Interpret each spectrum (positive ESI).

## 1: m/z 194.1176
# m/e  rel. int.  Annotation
194.1175  1.000  C11H16NO2+ precursor
135.0440  0.544  C8H7O2+ (C3H9N lost)
58.0656  0.170  C3H8N+ (C8H8O2 lost)
111.9683  0.044
107.0491  0.028  C7H7O+ (C4H9NO lost)
136.0474  0.028
129.9790  0.022
71.9522  0.020
170.9729  0.010
141.9704  0.009
ID: C11H16NO2+; most likely C11H16NO2 as [M]+. No structure assigned. Confidence 0.88. It comes off at 3.1 min.
Possible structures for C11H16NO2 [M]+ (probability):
- (4-carboxyphenyl)methyl-trimethylazanium, C[N+](C)(C)Cc1ccc(C(=O)O)cc1 0.57
- (3-carboxyphenyl)methyl-trimethylazanium, C[N+](C)(C)Cc1cccc(C(=O)O)c1 0.06
- something else 0.37

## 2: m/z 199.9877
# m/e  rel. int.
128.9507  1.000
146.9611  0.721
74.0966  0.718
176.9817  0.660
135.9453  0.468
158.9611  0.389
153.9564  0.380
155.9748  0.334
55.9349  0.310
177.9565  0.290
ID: Likely inorganic or metal-containing ion. Confidence 0.80. It comes off at 3.1 min.

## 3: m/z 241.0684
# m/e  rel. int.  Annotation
181.0469  1.000  C7H10NaO4+ (C2H4O2 lost)
241.0681  0.815  C9H14NaO6+ precursor
159.0654  0.273  C7H11O4+ (C2H3NaO2 lost)
115.0552  0.069
198.8756  0.061
166.0619  0.055
53.9573  0.052
71.0786  0.051
ID: [M+Na]+ of C9H14O6; probably triacetin, CC(=O)OCC(COC(C)=O)OC(C)=O or a near isomer. Confidence 0.71. It comes off at 3.1 min.
Possible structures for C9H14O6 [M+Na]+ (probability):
- triacetin, CC(=O)OCC(COC(C)=O)OC(C)=O 0.28
- something else 0.72

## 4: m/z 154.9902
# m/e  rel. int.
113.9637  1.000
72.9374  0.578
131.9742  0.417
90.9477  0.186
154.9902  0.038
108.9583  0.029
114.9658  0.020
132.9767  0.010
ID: Likely inorganic or metal-containing ion. Confidence 0.80. It comes off at 3.2 min.

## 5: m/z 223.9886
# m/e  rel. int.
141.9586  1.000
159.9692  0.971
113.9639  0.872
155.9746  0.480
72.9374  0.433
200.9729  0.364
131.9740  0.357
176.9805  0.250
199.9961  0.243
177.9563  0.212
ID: Likely inorganic or metal-containing ion. Confidence 0.80. It comes off at 3.2 min.

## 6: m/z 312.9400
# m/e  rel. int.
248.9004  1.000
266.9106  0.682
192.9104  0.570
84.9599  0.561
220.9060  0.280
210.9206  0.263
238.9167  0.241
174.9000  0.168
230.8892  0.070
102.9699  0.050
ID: Likely inorganic or metal-containing ion. Confidence 0.80. It comes off at 3.2 min.

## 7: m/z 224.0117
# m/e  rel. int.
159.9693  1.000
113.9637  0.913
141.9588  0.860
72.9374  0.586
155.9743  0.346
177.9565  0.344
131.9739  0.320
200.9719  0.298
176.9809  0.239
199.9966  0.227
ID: Likely inorganic or metal-containing ion. Confidence 0.80. It comes off at 3.4 min.

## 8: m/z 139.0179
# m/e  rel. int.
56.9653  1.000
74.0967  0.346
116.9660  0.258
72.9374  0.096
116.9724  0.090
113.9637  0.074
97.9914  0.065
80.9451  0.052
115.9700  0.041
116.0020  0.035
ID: Likely inorganic or metal-containing ion. Confidence 0.80. It comes off at 3.4 min.

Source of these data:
Source given for the study: food fermentation metagenome
Mass spectrometer: Q Exactive
Preparation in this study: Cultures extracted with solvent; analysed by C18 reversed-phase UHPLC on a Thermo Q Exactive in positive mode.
Method: C18 RP-UHPLC positive, Q Exactive
Dataset: cheese cultures - Jan 2018
Keywords: cheese, bacteria, fungi, untargeted
Accession: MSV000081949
